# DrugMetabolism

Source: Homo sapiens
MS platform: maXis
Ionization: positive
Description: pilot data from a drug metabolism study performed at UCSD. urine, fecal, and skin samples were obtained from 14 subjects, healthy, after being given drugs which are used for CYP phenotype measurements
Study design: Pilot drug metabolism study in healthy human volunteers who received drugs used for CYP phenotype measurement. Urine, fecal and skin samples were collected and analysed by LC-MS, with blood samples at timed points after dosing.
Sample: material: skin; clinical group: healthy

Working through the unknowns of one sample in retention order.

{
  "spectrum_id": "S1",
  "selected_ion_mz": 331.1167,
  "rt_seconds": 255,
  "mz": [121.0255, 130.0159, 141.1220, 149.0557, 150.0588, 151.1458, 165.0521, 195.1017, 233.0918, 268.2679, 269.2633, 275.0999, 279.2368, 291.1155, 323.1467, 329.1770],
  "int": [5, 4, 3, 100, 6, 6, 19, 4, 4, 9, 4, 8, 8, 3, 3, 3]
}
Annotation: Best ion formula, uncertain: C18H19O6+. Some main peaks are unassigned, so the spectrum may be mixed.

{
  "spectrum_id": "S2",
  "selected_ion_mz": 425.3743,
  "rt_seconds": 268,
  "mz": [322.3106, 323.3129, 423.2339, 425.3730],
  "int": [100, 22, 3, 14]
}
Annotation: [M+H]+ of C25H48N2O3; a weak lead is CCCCCCCCC=CCCCCCCCC(=O)NCCC[N+](C)(C)CC(=O)[O-] or something close to it. Estimated probability 0.69.
Structure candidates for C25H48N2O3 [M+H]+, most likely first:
- CCCCCCCCC=CCCCCCCCC(=O)NCCC[N+](C)(C)CC(=O)[O-]: 69%
- none of these: 31%
Peak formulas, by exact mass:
- m/z 322.3106 C21H40NO+
- m/z 425.3730 C25H49N2O3+ precursor

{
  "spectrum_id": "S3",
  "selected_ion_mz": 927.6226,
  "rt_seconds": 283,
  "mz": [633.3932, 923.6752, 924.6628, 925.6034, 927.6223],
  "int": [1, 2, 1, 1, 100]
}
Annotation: Best ion formula, uncertain: C46H93N2O12P2+. This ion alone may not settle the call.

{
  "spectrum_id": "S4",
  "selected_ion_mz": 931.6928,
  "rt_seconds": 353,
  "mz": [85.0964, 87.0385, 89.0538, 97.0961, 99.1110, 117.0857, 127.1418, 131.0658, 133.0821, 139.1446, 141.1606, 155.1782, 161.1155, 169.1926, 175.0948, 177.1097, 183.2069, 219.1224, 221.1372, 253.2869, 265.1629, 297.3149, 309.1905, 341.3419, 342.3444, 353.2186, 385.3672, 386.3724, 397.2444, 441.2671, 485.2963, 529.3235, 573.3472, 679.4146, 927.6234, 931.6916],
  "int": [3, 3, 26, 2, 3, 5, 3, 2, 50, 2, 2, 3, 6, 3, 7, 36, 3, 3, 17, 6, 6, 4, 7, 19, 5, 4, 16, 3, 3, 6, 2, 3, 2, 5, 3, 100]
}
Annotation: Fragments with one fitting formula: 169.1926 C12H25+, 155.1782 C11H23+. No confident formula. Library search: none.

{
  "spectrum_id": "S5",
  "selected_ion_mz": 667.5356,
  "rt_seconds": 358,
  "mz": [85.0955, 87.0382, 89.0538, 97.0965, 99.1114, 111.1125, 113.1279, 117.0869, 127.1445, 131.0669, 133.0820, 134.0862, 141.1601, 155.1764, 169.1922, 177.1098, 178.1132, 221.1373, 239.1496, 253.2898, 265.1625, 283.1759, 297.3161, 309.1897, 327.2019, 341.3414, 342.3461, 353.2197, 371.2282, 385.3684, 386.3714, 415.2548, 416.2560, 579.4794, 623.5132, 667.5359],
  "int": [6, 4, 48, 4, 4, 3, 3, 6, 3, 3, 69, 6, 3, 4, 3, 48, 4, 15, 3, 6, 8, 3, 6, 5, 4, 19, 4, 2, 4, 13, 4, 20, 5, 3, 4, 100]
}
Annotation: Best ion formula, uncertain: C36H75O10+. Estimated probability 0.83.
Peak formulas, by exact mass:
- m/z 239.1496 C10H23O6+
- m/z 253.2898 C18H37+
- m/z 265.1625 C12H25O6+
- m/z 283.1759 C12H27O7+
- m/z 297.3161 C20H41O+
- m/z 309.1897 C14H29O7+
- m/z 327.2019 C14H31O8+
- m/z 341.3414 C22H45O2+
- m/z 371.2282 C16H35O9+
- m/z 385.3684 C24H49O3+
- m/z 415.2548 C18H39O10+
- m/z 579.4794 C32H67O8+ loss of C4H8O2
- m/z 667.5359 C36H75O10+ precursor

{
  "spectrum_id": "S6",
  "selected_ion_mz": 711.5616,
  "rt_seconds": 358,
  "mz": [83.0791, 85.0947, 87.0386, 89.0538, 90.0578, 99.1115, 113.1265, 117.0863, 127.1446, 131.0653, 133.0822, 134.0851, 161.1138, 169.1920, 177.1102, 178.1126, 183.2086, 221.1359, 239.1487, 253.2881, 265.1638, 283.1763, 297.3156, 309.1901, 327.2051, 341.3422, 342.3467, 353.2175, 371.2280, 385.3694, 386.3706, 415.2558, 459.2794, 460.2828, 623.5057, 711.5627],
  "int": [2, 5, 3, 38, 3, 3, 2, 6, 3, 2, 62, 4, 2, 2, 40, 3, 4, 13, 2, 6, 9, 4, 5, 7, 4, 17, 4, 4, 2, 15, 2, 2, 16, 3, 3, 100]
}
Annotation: Ion C38H79O11+, likely [M+H]+ of C38H78O11; structure open. Likely class: Organooxygen compounds. Estimated probability 0.81.
Structure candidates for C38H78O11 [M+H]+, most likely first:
- CCCCCCCCCCCCCCCCCCOCCOCCOCCOCCOCCOCCOCCOCCOCCOCCO: 44%
- none of these: 56%
Peak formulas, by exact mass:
- m/z 183.2086 C13H27+
- m/z 253.2881 C18H37+
- m/z 265.1638 C12H25O6+
- m/z 283.1763 C12H27O7+
- m/z 297.3156 C20H41O+
- m/z 309.1901 C14H29O7+
- m/z 341.3422 C22H45O2+
- m/z 353.2175 C16H33O8+
- m/z 385.3694 C24H49O3+
- m/z 459.2794 C20H43O11+
- m/z 623.5057 C34H71O9+ loss of C4H8O2
- m/z 711.5627 C38H79O11+ precursor

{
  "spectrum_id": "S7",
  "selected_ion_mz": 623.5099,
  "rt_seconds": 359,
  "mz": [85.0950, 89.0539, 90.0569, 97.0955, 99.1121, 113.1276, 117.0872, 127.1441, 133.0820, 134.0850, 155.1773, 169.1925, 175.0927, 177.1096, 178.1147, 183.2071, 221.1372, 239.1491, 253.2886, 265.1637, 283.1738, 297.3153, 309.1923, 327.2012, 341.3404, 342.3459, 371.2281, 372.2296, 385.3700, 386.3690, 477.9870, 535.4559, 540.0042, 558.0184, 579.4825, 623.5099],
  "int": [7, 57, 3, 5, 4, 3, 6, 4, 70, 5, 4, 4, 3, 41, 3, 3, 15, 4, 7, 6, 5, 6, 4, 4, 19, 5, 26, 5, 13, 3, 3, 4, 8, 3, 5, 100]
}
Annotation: Ion C34H71O9+, likely [M+H]+ of C34H70O9; structure open.

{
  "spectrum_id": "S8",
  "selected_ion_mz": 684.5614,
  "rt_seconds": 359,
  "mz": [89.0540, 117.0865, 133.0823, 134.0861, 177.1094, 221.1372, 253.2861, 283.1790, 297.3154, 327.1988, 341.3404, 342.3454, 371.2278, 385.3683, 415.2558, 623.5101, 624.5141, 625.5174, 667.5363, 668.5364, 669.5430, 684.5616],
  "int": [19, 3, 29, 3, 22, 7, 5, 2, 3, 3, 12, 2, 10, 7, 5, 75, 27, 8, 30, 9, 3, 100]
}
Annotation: Best ion formula, uncertain: C36H78NO10+. This ion alone may not settle the call. Estimated probability 0.82.
Peak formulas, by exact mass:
- m/z 253.2861 C18H37+
- m/z 341.3404 C22H45O2+
- m/z 371.2278 C16H35O9+
- m/z 415.2558 C18H39O10+
- m/z 623.5101 C34H71O9+ loss of C2H7NO
- m/z 667.5363 C36H75O10+ loss of NH3
- m/z 684.5616 C36H78NO10+ precursor

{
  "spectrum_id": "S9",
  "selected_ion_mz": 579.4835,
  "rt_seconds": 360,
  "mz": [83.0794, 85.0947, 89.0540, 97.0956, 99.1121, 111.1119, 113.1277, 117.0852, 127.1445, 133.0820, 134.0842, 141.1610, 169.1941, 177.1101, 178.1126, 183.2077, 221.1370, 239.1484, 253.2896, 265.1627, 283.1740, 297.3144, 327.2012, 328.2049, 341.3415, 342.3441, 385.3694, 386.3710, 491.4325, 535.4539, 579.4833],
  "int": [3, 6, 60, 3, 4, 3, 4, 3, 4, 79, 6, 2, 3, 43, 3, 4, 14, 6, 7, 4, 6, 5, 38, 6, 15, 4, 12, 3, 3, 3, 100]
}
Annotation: Composition C32H67O8+; not identified further.

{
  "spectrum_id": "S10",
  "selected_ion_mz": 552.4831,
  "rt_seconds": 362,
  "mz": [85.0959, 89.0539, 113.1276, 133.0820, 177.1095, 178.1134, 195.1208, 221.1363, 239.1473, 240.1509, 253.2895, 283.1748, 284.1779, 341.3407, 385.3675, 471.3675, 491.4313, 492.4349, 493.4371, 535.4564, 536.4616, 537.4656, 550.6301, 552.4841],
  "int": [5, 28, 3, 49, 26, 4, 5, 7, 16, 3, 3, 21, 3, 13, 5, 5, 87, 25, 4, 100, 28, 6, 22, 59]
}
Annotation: Ion C30H66NO7+, likely [M+NH4]+ of C30H62O7; structure open. Estimated probability 0.88.
Structure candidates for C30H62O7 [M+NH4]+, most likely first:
- CCCCCCCCCCCCCCCCCCOCCOCCOCCOCCOCCOCCO: 49%
- none of these: 51%
Peak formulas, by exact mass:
- m/z 195.1208 C8H19O5+
- m/z 239.1473 C10H23O6+
- m/z 283.1748 C12H27O7+
- m/z 491.4313 C28H59O6+ loss of C2H7NO
- m/z 535.4564 C30H63O7+ loss of NH3
- m/z 552.4841 C30H66NO7+ precursor

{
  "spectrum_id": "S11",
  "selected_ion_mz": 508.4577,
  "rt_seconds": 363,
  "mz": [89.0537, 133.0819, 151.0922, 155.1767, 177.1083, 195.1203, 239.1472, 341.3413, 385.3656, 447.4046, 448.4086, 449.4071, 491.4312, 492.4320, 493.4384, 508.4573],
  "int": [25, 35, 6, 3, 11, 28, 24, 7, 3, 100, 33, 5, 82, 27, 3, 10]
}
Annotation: Best ion formula, uncertain: C28H62NO6+. This ion alone may not settle the call. Estimated probability 0.72.
Peak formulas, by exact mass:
- m/z 195.1203 C8H19O5+
- m/z 239.1472 C10H23O6+
- m/z 447.4046 C26H55O5+ loss of C2H7NO
- m/z 491.4312 C28H59O6+ loss of NH3
- m/z 508.4573 C28H62NO6+ precursor

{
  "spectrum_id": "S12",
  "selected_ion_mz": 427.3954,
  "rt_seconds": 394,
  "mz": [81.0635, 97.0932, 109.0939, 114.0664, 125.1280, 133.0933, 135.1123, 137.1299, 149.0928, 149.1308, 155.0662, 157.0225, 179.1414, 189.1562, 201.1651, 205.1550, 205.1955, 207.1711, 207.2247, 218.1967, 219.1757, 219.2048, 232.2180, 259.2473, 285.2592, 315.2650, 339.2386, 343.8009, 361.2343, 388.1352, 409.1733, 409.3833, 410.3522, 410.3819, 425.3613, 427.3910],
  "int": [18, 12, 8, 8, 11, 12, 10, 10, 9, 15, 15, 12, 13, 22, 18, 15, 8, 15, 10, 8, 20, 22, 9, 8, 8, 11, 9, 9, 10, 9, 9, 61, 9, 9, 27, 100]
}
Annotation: Best ion formula, uncertain: C30H51O+.

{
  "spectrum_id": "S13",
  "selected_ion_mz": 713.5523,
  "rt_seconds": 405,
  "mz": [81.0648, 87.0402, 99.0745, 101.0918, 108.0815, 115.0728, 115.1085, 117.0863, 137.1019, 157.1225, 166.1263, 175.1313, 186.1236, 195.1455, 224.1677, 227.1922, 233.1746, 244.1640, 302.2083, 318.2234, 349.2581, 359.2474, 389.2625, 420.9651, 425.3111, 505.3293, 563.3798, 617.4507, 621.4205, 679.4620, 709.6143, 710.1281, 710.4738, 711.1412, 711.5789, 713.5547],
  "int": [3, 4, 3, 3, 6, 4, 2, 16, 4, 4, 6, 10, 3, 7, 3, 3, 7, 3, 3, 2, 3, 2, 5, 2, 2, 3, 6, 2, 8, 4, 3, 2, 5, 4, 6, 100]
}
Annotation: Best ion formula, uncertain: C44H74NO6+. The selected precursor is its M+1 isotope peak.

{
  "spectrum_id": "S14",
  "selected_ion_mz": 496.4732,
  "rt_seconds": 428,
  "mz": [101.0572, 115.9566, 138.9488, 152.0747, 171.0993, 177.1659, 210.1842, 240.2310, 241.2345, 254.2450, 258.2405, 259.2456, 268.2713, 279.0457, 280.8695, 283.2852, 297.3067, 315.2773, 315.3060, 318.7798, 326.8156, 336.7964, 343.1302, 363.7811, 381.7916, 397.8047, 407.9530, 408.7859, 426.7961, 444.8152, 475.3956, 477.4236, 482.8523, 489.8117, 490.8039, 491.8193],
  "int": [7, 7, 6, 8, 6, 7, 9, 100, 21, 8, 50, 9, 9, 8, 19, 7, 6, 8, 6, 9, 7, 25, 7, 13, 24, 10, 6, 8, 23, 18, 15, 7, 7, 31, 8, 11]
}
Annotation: Best ion formula, uncertain: C31H62NO3+. Some main peaks are unassigned, so the spectrum may be mixed.

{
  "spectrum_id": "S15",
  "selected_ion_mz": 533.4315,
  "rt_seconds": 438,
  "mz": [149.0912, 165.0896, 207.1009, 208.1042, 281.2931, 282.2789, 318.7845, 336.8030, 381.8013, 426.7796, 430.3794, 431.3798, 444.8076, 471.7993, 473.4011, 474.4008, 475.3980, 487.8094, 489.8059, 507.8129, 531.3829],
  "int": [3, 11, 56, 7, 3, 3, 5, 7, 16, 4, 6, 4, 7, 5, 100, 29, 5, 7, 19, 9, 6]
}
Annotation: Candidate ion formulas, none certain: C32H57N2O4+ (score 0.09, explains 54%). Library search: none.
